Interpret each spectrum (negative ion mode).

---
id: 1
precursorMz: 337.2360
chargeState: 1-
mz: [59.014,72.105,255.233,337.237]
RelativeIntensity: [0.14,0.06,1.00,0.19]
assignment: ["C2H3O2-",null,"C16H31O2-","precursor"]
Interpretation: Best ion formula, uncertain: C18H34NaO4-. This ion alone may not settle the call. Estimated probability 0.65. Retention 1280 s. CE 30.

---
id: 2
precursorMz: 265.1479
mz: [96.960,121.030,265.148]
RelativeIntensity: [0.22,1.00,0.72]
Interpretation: Composition C12H25O4S-; not identified further. The spectrum may be mixed. Retention 1285 s. CE 30.

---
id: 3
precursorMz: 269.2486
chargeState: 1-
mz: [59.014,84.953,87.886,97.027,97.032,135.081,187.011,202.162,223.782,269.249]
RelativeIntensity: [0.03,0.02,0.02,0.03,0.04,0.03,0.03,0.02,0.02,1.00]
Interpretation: Best ion formula, uncertain: C17H33O2-. This scan alone may not settle the call. Retention 1285 s. CE 30.

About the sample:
Sample origin: Mus musculus
Acquired on: Thermo Q Exactive Plus Orbitrap
Time: 48 hours after transfection
Strain: N2A Piezo1 knockout cell line
Material: Neuro2A cells
Method: negative ionization, reversed phase lipidomics
Sample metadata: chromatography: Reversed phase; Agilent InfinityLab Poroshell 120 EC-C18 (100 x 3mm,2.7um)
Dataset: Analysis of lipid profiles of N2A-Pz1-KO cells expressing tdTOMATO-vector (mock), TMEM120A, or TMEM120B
